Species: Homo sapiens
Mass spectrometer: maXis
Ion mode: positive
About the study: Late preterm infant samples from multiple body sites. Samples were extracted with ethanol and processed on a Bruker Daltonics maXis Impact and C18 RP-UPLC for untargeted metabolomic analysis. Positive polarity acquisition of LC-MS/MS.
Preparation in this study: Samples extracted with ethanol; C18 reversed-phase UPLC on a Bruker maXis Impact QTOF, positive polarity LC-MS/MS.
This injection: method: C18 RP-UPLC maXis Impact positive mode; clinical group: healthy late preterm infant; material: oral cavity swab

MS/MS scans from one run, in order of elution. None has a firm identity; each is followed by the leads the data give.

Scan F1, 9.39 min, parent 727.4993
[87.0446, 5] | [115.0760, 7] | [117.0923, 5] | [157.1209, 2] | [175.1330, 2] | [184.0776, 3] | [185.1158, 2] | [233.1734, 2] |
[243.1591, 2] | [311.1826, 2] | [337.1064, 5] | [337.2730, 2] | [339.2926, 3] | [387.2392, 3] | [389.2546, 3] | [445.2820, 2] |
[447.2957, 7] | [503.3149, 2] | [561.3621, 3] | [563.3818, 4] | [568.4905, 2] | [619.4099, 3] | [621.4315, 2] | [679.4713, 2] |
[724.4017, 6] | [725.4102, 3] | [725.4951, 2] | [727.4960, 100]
Small ions: 115.0760 C6H11O2+, 87.0446 C4H7O2+.

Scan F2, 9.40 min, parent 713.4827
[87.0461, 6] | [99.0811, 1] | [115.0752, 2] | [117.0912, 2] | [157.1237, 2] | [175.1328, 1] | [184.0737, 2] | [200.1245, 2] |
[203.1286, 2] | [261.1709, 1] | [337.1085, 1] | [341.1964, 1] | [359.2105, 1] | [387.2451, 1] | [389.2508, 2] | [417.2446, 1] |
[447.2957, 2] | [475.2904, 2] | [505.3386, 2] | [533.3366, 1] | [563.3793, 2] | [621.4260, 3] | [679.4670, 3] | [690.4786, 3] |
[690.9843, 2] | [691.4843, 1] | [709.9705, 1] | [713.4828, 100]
Small ions: 117.0912 C6H13O2+, 99.0811 C6H11O+.

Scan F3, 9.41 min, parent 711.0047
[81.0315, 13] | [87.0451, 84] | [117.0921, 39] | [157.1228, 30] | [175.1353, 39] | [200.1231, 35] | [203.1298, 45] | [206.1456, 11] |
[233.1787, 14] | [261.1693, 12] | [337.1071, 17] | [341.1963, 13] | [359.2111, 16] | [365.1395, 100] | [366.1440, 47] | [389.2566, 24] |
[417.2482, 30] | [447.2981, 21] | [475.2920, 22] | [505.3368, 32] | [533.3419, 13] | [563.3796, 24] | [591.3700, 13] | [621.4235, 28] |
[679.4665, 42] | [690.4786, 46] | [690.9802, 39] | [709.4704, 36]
Small ions: 157.1228 C9H17O2+.

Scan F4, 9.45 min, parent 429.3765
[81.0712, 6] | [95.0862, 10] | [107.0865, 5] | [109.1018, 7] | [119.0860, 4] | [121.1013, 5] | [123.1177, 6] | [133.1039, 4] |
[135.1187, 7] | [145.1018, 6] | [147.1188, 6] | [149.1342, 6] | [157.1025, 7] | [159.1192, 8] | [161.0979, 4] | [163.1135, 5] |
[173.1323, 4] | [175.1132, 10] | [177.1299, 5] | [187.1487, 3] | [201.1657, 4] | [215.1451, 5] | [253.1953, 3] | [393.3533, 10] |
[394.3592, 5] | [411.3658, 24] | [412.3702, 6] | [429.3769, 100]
Mass differences fit H2O to 411.3658. Small ions: 173.1323 C13H17+, 145.1018 C11H13+, 123.1177 C9H15+, 121.1013 C9H13+, 119.0860 C9H11+, 109.1018 C8H13+, 107.0865 C8H11+, 95.0862 C7H11+.

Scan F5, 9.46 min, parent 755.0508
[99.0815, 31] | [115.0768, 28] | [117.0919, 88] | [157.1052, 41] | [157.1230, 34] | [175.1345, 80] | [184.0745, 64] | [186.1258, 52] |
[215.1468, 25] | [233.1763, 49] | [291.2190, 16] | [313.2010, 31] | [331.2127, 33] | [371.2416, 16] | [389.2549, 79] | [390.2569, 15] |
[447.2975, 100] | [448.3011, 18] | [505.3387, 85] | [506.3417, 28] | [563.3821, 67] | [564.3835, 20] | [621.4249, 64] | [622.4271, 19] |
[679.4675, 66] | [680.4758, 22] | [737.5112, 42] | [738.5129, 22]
Small ions: 157.1230 C9H17O2+, 117.0919 C6H13O2+.

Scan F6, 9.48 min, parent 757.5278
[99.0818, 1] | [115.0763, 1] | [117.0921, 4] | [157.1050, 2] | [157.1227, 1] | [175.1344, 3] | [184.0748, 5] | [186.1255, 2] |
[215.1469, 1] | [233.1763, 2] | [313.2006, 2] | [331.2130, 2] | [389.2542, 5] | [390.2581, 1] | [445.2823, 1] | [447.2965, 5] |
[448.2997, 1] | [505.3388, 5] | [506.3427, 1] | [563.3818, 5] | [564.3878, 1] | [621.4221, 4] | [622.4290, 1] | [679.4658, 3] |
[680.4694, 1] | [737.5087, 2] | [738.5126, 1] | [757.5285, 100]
Tentative composition C42H75N2NaO6P+. Another ion of the same compound would help confirm this. (p = 0.78).
Assigned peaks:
757.5285: precursor
389.2542: C17H39N2NaO4P+
186.1255: C11H17NNa+
184.0748: C12H10NO+
157.1227: C9H17O2+
117.0921: C6H13O2+
115.0763: C6H11O2+

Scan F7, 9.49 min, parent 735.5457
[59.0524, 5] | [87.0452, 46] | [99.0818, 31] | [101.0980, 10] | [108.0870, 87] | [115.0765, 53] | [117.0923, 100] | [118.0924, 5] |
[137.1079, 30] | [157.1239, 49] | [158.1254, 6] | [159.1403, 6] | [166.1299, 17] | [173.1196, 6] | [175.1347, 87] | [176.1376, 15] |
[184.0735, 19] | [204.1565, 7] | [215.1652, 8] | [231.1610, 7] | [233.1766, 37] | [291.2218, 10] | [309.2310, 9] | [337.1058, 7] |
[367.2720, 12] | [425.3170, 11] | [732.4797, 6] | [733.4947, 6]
Tentative composition C42H76N2O6P+. A better scan would help confirm this.

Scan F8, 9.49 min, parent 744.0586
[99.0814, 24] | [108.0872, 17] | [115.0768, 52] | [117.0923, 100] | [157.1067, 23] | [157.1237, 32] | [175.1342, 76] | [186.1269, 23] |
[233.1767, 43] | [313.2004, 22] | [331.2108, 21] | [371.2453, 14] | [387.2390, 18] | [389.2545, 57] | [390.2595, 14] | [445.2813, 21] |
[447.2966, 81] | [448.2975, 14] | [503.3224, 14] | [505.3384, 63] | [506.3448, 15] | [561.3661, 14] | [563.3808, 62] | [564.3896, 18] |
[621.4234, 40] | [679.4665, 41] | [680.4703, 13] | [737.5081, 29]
Small ions: 99.0814 C6H11O+.

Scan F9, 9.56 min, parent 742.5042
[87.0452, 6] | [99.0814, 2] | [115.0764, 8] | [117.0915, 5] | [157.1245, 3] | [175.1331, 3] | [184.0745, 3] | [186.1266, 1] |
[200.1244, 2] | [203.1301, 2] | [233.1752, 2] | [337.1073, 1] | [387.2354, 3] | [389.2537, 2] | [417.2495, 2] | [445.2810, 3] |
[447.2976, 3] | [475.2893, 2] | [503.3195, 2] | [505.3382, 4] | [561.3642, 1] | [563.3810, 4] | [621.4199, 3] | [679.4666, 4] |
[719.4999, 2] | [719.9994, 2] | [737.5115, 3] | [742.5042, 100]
Small ions: 117.0915 C6H13O2+, 99.0814 C6H11O+.

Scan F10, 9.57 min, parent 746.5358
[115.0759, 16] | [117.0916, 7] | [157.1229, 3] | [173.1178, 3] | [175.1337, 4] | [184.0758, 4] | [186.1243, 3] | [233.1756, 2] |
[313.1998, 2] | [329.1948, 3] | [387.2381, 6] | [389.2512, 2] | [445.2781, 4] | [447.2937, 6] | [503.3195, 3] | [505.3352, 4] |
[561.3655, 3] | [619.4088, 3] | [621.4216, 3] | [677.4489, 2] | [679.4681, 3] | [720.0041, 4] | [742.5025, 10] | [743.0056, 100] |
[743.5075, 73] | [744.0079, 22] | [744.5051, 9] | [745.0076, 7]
Small ions: 117.0916 C6H13O2+, 115.0759 C6H11O2+.

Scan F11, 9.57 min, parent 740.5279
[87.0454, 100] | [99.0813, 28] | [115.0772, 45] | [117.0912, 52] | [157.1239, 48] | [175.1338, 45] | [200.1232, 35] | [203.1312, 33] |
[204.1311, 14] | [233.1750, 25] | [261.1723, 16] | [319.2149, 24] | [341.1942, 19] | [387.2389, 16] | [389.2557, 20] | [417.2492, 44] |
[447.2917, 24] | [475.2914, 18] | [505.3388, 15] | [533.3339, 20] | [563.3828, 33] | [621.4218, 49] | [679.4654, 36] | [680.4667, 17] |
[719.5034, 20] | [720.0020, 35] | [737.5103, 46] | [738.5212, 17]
Small ions: 117.0912 C6H13O2+, 99.0813 C6H11O+.

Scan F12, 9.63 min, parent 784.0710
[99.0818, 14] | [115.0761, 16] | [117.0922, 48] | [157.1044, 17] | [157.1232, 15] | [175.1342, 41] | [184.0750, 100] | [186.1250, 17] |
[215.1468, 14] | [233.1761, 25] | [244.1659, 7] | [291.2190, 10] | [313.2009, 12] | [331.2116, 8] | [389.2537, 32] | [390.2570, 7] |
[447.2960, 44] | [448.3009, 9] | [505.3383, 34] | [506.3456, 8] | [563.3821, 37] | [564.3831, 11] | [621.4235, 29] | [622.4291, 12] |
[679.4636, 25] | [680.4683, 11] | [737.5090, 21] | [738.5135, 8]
Small ions: 157.1232 C9H17O2+, 115.0761 C6H11O2+.

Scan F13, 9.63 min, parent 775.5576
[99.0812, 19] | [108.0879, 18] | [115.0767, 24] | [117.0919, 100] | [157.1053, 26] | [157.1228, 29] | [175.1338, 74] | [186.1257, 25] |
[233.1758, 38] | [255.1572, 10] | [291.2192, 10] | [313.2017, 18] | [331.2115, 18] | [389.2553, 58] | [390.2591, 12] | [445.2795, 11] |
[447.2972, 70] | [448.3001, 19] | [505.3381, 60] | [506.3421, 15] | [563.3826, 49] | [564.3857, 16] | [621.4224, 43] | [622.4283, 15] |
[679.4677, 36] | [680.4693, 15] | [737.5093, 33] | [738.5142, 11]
Small ions: 157.1228 C9H17O2+, 117.0919 C6H13O2+, 99.0812 C6H11O+.

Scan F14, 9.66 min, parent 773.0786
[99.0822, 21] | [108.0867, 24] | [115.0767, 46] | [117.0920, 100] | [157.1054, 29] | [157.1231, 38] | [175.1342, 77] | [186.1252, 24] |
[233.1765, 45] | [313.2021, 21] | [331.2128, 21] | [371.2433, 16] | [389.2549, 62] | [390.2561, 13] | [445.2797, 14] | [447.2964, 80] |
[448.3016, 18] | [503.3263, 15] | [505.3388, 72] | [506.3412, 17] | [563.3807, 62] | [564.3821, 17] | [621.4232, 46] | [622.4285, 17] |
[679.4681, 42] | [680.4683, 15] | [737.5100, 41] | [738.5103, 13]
Small ions: 157.1231 C9H17O2+.

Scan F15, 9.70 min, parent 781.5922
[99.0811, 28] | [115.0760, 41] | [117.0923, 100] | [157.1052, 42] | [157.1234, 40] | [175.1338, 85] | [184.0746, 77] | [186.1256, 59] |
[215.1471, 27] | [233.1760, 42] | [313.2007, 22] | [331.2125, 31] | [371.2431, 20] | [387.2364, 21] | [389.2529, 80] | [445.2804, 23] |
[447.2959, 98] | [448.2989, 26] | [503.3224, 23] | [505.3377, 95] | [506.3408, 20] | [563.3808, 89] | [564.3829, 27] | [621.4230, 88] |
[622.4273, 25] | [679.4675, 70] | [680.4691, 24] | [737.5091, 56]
Small ions: 115.0760 C6H11O2+, 99.0811 C6H11O+.

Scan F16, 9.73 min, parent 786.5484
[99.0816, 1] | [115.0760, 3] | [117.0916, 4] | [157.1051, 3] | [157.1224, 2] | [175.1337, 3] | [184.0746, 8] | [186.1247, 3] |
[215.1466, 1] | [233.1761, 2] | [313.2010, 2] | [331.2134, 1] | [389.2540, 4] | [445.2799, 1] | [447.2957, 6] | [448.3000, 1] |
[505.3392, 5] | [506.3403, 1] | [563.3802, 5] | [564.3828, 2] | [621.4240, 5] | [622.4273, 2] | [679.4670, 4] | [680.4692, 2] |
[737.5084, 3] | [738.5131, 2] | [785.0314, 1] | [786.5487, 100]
Small ions: 117.0916 C6H13O2+, 115.0760 C6H11O2+.

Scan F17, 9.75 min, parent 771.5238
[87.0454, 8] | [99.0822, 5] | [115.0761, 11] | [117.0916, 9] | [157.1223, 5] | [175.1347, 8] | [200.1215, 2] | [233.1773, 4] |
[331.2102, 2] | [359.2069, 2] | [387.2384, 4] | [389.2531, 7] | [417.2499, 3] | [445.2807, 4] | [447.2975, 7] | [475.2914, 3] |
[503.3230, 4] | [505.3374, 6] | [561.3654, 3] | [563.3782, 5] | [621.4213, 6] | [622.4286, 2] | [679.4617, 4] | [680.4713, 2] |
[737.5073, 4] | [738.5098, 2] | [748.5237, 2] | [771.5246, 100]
Small ions: 117.0916 C6H13O2+, 115.0761 C6H11O2+.

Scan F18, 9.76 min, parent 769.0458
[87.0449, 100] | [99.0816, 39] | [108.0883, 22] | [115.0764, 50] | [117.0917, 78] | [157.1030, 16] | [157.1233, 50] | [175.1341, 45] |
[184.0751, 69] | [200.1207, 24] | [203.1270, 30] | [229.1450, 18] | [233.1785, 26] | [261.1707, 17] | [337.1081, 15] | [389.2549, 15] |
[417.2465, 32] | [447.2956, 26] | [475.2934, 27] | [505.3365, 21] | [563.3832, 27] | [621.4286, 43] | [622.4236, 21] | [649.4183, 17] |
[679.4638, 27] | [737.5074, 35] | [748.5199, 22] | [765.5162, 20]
Small ions: 157.1233 C9H17O2+, 117.0917 C6H13O2+, 87.0449 C4H7O2+.

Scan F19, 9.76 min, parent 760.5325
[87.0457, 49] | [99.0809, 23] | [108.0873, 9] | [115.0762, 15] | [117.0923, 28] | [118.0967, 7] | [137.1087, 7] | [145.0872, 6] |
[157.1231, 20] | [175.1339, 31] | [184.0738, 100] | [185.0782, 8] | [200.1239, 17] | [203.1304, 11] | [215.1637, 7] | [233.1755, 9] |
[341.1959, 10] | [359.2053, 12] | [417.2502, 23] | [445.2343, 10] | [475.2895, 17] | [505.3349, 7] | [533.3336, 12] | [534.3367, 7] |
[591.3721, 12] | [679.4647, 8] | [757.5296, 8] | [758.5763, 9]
Small ions: 157.1231 C9H17O2+, 115.0762 C6H11O2+, 99.0809 C6H11O+.
